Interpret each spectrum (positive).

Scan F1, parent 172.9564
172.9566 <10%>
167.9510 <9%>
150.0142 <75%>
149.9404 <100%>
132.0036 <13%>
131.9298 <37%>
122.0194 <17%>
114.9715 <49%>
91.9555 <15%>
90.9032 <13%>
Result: Reads as inorganic or metal-containing ion. Retention time: 3.4 min.

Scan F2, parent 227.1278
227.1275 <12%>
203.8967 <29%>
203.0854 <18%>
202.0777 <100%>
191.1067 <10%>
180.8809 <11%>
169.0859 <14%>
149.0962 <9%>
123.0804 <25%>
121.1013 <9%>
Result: Likely formula C12H18O4 ([M+H]+, ion C12H19O4+). Much of the strong signal is not assigned to this ion. Retention time: 3.4 min.

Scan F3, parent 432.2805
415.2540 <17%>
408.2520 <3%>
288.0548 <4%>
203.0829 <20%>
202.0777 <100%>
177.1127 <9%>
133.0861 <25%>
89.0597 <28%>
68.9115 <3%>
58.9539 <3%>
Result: Ion formula probably C18H42NO10+. Retention time: 3.4 min.

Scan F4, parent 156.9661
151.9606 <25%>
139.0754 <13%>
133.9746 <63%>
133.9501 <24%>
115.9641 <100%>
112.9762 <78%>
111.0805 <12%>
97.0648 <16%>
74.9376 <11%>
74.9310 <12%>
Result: Reads as inorganic or metal-containing ion. Retention time: 3.4 min.

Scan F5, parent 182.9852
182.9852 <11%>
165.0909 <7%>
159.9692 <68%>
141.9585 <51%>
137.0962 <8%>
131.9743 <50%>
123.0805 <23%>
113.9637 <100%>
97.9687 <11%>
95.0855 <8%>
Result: Reads as inorganic or metal-containing ion. This scan alone may not settle the call. Retention time: 3.4 min.

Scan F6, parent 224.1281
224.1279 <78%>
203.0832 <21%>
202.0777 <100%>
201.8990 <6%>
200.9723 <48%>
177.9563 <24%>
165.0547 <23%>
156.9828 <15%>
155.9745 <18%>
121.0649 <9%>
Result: Ion formula probably C12H18NO3+. Another ion of the same compound would help confirm this. Much of the strong signal is not assigned to this ion. Retention time: 3.5 min.

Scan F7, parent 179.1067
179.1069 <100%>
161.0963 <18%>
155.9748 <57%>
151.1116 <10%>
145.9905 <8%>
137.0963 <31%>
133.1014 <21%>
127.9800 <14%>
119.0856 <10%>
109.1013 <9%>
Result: Composition C11H15O2+; not identified further. Retention time: 3.5 min.
Peak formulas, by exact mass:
179.1069 C11H15O2+ precursor
161.0963 C11H13O+ loss of H2O
151.1116 C10H15O+ loss of CO
137.0963 C9H13O+ loss of C2H2O
133.1014 C10H13+ loss of CH2O2
119.0856 C9H11+ loss of C2H4O2
109.1013 C8H13+ loss of C3H2O2

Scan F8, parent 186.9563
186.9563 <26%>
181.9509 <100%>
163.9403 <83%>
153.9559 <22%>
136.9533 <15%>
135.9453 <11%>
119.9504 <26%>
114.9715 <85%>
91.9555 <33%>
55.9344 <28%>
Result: Reads as inorganic or metal-containing ion. Retention time: 3.5 min.

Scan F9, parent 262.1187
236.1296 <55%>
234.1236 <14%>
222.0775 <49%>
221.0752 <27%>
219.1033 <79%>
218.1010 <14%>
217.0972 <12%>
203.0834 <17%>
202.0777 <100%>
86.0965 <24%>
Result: Ion formula probably C13H16N3O3+. This scan alone may not settle the call. Much of the strong signal is not assigned to this ion. Retention time: 3.6 min.

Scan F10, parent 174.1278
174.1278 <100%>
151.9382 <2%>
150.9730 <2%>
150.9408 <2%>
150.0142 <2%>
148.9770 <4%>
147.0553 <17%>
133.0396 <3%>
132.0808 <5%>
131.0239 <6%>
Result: Losses from the precursor: C3H6 to 132.0808. Low-mass fragments fit 132.0808 C9H10N+. No confident formula. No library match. Retention time: 3.6 min.

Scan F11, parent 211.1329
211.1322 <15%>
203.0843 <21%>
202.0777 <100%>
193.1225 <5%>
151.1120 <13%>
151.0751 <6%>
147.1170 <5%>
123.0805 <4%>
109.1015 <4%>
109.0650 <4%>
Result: Likely formula C12H18O3 ([M+H]+, ion C12H19O3+). Much of the strong signal is not assigned to this ion. Retention time: 3.6 min.

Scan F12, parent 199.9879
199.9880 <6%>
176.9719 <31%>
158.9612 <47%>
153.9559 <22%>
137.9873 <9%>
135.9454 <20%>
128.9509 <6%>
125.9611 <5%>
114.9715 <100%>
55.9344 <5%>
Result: Reads as inorganic or metal-containing ion. Retention time: 3.6 min.

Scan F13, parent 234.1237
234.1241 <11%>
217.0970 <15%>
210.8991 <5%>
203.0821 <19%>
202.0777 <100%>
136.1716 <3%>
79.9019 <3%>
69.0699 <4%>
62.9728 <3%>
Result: Ion formula probably C12H16N3O2+. Much of the strong signal is not assigned to this ion. Retention time: 3.6 min.

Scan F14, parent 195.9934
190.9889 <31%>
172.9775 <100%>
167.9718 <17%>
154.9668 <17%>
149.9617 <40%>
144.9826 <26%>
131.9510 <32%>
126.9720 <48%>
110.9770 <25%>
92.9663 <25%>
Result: Reads as inorganic or metal-containing ion. Retention time: 3.7 min.

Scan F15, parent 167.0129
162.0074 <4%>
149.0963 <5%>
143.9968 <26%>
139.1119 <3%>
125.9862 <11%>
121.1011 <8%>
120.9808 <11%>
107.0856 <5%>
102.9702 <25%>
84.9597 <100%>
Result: Reads as inorganic or metal-containing ion. Retention time: 3.7 min.

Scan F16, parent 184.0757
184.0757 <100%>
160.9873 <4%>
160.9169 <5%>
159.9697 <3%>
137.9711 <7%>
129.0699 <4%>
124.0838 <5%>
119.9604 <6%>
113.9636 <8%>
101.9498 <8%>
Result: Reads as inorganic or metal-containing ion. Retention time: 3.8 min.

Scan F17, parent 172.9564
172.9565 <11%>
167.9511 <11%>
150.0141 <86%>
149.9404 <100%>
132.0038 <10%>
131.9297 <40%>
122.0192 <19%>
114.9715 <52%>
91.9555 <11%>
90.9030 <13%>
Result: Reads as inorganic or metal-containing ion. Retention time: 3.8 min.

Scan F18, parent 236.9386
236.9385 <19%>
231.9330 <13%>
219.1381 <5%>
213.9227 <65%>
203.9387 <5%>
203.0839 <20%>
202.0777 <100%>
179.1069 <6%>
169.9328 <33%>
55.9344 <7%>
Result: Reads as inorganic or metal-containing ion. Retention time: 3.8 min.

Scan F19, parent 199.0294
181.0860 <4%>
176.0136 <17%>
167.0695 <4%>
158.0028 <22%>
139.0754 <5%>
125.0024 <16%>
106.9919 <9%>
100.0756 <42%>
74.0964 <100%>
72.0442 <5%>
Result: No confident formula. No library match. Retention time: 3.8 min.

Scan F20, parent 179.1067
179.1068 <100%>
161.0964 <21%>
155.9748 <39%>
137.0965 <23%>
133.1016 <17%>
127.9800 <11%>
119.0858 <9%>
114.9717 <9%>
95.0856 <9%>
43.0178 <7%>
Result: Composition C11H15O2+; not identified further. Retention time: 3.8 min.
Peak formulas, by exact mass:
179.1068 C11H15O2+ precursor
161.0964 C11H13O+ loss of H2O
137.0965 C9H13O+ loss of C2H2O
133.1016 C10H13+ loss of CH2O2
119.0858 C9H11+ loss of C2H4O2
95.0856 C7H11+ loss of C4H4O2
43.0178 C2H3O+

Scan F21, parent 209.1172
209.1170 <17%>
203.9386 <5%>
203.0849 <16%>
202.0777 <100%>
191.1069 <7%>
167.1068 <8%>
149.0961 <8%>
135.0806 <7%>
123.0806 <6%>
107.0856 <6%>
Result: Composition C12H17O3+; not identified further. Much of the strong signal is not assigned to this ion. Retention time: 3.8 min.

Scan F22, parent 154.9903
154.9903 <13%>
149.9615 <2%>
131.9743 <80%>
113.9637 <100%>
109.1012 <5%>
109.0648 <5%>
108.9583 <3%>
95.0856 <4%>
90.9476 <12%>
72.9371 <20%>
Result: Reads as inorganic or metal-containing ion. Retention time: 3.8 min.

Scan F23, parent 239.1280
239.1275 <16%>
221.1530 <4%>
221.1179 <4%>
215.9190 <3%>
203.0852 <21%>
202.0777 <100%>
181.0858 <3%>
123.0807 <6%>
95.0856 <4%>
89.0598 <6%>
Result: Ion formula probably C13H19O4+. The call may need more than this one scan. Much of the strong signal is not assigned to this ion. Retention time: 3.9 min.

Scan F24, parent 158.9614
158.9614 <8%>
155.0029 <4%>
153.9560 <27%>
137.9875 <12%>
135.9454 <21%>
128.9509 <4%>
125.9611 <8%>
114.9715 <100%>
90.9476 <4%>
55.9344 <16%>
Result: Reads as inorganic or metal-containing ion. Retention time: 3.9 min.

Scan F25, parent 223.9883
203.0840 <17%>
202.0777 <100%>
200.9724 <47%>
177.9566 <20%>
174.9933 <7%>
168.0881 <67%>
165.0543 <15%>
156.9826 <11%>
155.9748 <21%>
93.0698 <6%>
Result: Reads as metal adduct ion. Retention time: 4.0 min.

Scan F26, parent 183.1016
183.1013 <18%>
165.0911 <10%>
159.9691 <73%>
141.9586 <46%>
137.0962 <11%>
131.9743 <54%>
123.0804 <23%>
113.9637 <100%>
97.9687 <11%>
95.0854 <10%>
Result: Composition C10H15O3+; not identified further. This scan alone may not settle the call. Much of the strong signal is not assigned to this ion. Retention time: 4.0 min.

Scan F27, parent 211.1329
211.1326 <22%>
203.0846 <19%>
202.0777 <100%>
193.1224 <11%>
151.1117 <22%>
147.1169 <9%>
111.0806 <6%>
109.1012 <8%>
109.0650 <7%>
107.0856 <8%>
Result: Likely formula C12H18O3 ([M+H]+, ion C12H19O3+). Much of the strong signal is not assigned to this ion. Retention time: 4.0 min.

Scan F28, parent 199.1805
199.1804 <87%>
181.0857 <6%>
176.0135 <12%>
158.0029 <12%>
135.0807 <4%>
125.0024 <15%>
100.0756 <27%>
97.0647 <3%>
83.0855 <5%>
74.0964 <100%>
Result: [M+H]+ of C11H22N2O; a weak lead is 3-cyclohexyl-1,1-diethylurea, CCN(CC)C(=O)NC1CCCCC1 or something close to it. Likely class: Organic carbonic acids and derivatives. Retention time: 4.1 min.
Peak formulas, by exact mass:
199.1804 C11H23N2O+ precursor
100.0756 C5H10NO+ loss of C6H13N
83.0855 C6H11+
74.0964 C4H12N+
Structure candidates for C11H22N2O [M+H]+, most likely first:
3-cyclohexyl-1,1-diethylurea, CCN(CC)C(=O)NC1CCCCC1: 0.47
something else: 0.53

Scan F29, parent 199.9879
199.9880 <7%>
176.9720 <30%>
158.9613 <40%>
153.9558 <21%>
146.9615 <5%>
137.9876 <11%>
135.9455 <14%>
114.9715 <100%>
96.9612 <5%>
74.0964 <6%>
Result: Reads as inorganic or metal-containing ion. Retention time: 4.1 min.

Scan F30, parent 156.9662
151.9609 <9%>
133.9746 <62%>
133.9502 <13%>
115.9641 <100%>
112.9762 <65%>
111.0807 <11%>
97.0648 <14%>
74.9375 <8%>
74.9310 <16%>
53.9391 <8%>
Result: Reads as inorganic or metal-containing ion. Retention time: 4.1 min.

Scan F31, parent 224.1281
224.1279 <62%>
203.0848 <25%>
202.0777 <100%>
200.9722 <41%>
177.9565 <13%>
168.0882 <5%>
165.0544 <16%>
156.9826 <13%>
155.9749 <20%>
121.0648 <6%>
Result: Ion formula probably C12H18NO3+. Another ion of the same compound would help confirm this. Much of the strong signal is not assigned to this ion. Retention time: 4.1 min.

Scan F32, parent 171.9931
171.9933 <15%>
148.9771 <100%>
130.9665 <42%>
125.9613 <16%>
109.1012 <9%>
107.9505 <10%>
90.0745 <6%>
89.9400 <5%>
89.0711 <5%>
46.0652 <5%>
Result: Reads as inorganic or metal-containing ion. Retention time: 4.1 min.

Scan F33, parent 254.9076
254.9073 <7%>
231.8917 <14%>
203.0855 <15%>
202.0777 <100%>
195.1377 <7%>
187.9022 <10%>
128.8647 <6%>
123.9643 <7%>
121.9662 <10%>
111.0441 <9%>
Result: No confident formula. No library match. Retention time: 4.1 min.

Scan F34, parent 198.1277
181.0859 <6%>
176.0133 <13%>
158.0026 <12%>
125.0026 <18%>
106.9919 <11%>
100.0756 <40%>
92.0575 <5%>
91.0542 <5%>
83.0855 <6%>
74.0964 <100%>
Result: Ion formula probably C14H16N+. The call may need more than this one scan. Retention time: 4.3 min.

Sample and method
MS platform: Orbitrap Exploris 480
Study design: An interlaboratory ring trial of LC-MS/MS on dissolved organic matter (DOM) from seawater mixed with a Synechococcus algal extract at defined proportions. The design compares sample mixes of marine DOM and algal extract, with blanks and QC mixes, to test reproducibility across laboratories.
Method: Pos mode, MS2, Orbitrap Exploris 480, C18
Run type: blank
Data set: DOM Interlab Ring Trial LCMS - Lab 26
